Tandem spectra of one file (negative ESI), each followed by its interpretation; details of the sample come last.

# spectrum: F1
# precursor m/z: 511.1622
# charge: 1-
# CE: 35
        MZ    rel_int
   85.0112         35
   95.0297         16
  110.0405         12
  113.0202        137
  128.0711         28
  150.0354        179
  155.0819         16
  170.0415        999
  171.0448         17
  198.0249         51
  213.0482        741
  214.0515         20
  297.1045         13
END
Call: Ranked ion formulas (unconfirmed): C26H25F2N4O3S- (score 0.46, explains 100%). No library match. Retention time: 616 s.

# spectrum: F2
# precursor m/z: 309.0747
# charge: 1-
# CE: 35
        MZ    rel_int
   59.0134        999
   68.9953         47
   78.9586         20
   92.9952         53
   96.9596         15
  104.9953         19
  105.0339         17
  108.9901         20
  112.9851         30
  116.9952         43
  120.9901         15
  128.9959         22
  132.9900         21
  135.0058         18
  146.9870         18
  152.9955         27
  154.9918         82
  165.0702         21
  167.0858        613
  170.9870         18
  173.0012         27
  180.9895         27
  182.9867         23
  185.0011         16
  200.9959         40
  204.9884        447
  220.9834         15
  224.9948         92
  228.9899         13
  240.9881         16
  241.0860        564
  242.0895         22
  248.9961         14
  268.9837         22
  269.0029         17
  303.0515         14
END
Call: Likely 2-benzhydryloxyacetic acid, O=C(O)COC(c1ccccc1)c1ccccc1 (C15H14O3, [M-H+HCOONa]-). Likely class: Benzene and substituted derivatives. Another ion of the same compound would help confirm this. Confidence 0.73. Retention time: 527 s.
Peaks: 241.0860 C15H13O3- (CHNaO2 lost); 167.0858 C13H11- from *C(c1ccccc1)c1ccccc1; 92.9952 C3H2NaO2-; 68.9953 CH2NaO2-; 59.0134 C2H3O2- acetate or sugar cross-ring ion

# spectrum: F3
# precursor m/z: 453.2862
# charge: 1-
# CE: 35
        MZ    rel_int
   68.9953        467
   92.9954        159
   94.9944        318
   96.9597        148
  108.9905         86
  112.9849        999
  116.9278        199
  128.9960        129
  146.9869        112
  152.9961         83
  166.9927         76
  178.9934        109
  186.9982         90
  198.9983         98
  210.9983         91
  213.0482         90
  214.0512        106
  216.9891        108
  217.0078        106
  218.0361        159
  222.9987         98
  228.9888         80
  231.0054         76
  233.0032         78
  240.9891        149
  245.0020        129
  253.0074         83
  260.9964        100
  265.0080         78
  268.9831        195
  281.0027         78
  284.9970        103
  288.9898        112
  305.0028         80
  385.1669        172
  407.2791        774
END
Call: Best ion formula, uncertain: C25H41O7-. Much of the strong signal is not assigned to this ion. The spectrum may be mixed. Retention time: 526 s.

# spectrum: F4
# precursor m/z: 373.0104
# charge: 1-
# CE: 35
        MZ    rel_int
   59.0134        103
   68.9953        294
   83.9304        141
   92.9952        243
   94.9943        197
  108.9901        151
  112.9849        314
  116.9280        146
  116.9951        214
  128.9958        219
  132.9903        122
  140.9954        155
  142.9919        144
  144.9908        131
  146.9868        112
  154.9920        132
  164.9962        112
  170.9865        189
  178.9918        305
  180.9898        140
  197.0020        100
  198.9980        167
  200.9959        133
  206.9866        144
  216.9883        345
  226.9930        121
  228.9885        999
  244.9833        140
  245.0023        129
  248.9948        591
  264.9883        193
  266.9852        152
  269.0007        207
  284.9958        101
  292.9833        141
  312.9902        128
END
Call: No confident formula. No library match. Retention time: 539 s.

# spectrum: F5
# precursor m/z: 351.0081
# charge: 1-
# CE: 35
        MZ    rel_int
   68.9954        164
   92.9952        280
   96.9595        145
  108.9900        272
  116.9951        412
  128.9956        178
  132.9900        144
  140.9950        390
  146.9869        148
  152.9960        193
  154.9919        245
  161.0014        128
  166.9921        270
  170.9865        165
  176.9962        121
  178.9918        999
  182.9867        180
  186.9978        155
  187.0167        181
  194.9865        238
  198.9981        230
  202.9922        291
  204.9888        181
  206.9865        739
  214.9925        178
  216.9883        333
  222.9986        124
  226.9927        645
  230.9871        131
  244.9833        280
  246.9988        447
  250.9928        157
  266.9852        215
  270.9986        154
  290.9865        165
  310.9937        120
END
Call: No confident formula. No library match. The spectrum may be mixed. Retention time: 550 s.

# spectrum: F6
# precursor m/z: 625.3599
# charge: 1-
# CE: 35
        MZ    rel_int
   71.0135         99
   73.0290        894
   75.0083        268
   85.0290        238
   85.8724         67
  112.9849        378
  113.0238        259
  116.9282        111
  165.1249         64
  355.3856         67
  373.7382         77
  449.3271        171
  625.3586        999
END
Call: Ion C33H53O11-, likely [M-H]- of C33H54O11; structure open. Likely class: Steroids and steroid derivatives. Confidence 0.90. Retention time: 518 s.
Peaks: 625.3586 precursor; 113.0238 C5H5O3-; 85.0290 C4H5O2-; 75.0083 C2H3O3-; 73.0290 C3H5O2-; 71.0135 C3H3O2-

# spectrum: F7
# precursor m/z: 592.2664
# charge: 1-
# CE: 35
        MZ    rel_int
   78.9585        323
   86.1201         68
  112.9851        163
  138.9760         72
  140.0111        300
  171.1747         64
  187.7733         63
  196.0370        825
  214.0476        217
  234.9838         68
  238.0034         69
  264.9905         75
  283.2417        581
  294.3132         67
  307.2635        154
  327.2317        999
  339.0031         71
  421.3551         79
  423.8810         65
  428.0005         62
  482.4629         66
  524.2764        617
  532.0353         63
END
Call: Tentatively the lipid LPE 22:6 (C27H44NO7P, [M-H+HCOONa]-). Another ion of the same compound would help confirm this. Confidence 0.56. Retention time: 588 s.
Peaks: 524.2764 C27H43NO7P- (CHNaO2 lost); 327.2317 C22H31O2-; 307.2635 C20H35O2-; 283.2417 C21H31-; 171.1747 C11H23O-; 112.9851 C2H2NaO4-; 78.9585 O3P-

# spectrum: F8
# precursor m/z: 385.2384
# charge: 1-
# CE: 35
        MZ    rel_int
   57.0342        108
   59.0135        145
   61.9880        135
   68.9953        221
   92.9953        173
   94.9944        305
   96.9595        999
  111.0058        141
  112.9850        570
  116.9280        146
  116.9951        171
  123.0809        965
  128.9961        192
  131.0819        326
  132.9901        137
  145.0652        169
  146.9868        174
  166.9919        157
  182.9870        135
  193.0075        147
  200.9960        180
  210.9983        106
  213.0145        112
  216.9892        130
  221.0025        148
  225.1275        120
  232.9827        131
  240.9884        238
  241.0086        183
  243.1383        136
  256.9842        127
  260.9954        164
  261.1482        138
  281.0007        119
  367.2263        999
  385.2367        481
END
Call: The ion is C24H33O4-. Much of the strong signal is not assigned to this ion. Retention time: 522 s.

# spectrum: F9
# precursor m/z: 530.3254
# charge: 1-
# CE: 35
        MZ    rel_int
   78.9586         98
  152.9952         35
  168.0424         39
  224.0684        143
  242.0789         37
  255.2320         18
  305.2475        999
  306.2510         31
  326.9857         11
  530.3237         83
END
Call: Ion C27H49NO7P-, likely [M-H]- of C27H50NO7P; structure open. Likely class: Glycerophospholipids. Confidence 0.96. The spectrum may be mixed. Retention time: 645 s.
Ranked candidates for C27H50NO7P [M-H]-: CCCCCCCCC=CCC=CCC=CCCCC(=O)OCC(O)COP(=O)(O)OCCN(C)C (in silico) 0.12; other 0.88
Peaks: 530.3237 precursor; 305.2475 C20H33O2-; 224.0684 C7H15NO5P-; 78.9586 O3P-

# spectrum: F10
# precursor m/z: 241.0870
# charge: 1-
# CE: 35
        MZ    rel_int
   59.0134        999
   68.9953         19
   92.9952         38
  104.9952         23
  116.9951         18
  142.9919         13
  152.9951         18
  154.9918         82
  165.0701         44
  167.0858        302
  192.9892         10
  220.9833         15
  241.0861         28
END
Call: Likely 2-benzhydryloxyacetic acid, O=C(O)COC(c1ccccc1)c1ccccc1 (C15H14O3, [M-H]-). Likely class: Benzene and substituted derivatives. Confidence 0.77. Retention time: 526 s.
Ranked candidates for C15H14O3 [M-H]-: 2-benzhydryloxyacetic acid, O=C(O)COC(c1ccccc1)c1ccccc1 0.77; other 0.23
Peaks: 241.0861 precursor; 167.0858 C13H11- from *C(c1ccccc1)c1ccccc1; 165.0701 C13H9- from *C(c1ccccc1)c1ccccc1; 59.0134 C2H3O2- acetate or sugar cross-ring ion

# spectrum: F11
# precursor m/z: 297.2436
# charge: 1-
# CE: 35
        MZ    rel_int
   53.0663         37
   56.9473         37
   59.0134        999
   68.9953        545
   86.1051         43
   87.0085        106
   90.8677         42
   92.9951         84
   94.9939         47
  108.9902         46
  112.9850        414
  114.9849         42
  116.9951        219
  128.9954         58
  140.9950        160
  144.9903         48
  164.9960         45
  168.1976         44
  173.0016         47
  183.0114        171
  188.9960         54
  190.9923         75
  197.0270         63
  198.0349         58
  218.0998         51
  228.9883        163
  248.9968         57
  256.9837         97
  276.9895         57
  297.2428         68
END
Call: Best ion formula, uncertain: C18H33O3-. May be an in-source fragment. Much of the strong signal is not assigned to this ion. The spectrum may be mixed. Retention time: 646 s.

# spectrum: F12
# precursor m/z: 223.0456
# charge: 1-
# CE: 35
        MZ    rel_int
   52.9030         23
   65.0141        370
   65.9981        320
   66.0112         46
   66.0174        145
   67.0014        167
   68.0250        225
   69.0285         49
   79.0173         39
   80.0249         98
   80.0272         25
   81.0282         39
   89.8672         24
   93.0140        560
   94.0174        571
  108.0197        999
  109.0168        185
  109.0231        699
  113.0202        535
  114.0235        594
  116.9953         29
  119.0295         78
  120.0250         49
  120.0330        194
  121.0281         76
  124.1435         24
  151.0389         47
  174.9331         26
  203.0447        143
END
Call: No confident formula. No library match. The spectrum may be mixed. Retention time: 562 s.

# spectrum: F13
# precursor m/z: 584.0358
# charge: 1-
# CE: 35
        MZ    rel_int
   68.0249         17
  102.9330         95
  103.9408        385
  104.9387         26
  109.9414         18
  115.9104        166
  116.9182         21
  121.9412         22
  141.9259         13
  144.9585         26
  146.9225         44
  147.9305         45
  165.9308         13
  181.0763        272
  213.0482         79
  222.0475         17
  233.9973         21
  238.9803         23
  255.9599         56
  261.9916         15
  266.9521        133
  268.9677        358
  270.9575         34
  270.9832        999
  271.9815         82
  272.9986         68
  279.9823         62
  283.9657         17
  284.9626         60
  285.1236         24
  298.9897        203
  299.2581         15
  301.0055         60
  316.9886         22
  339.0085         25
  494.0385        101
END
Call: Reads as inorganic or metal-containing ion. Confidence 0.65. Retention time: 562 s.

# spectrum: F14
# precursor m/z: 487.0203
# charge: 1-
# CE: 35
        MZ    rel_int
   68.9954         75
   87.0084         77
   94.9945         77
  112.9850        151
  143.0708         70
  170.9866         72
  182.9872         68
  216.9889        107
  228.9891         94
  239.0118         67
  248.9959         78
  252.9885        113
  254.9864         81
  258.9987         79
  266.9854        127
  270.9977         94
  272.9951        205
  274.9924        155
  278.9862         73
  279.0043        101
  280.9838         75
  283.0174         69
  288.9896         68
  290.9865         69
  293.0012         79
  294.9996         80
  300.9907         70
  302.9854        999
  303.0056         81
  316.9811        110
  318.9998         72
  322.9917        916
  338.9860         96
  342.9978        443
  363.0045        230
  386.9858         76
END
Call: No confident formula. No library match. Retention time: 658 s.

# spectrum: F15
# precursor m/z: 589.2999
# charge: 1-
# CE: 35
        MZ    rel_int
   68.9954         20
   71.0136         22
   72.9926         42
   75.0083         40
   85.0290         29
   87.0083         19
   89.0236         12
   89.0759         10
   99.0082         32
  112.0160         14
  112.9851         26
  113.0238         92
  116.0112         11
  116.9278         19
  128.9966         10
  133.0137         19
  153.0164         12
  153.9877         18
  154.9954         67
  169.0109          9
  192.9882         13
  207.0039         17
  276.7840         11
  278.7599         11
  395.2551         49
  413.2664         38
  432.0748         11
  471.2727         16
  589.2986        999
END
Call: Ion C30H46NaO10-, likely [M+Na-2H]- of C30H48O10; structure open. Likely class: Steroids and steroid derivatives. Another ion of the same compound would help confirm this. Confidence 0.87. Retention time: 520 s.
Peaks: 589.2986 precursor; 471.2727 C28H39O6-; 395.2551 C24H36NaO3-; 169.0109 C5H6NaO5-; 154.9954 C4H4NaO5-; 153.0164 C5H6NaO4-; 133.0137 C4H5O5-; 113.0238 C5H5O3-; 112.9851 C2H2NaO4-; 112.0160 C5H4O3-•; 99.0082 C4H3O3-; 89.0236 C3H5O3-; 87.0083 C3H3O3-; 85.0290 C4H5O2-; 75.0083 C2H3O3-; 72.9926 C2HO3-; 71.0136 C3H3O2-; 68.9954 CH2NaO2-

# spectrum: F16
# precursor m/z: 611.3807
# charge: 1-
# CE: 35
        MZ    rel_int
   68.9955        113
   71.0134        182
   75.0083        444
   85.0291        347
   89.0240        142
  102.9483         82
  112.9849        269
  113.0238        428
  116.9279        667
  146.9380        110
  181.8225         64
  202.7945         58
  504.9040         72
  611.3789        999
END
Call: No confident formula. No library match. Retention time: 543 s.

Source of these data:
Species: Homo sapiens
Acquired on: Thermo Orbitrap Fusion Lumos Tribrid
Sample metadata: material: bone marrow serum; time: day 28 after CAR T infusion; method: reversed-phase negative; treatment: CD19 CAR T cell therapy; clinical group: leukemia, long-term responder to CD19 CAR T therapy; sample source: Bone marrow serum
Project: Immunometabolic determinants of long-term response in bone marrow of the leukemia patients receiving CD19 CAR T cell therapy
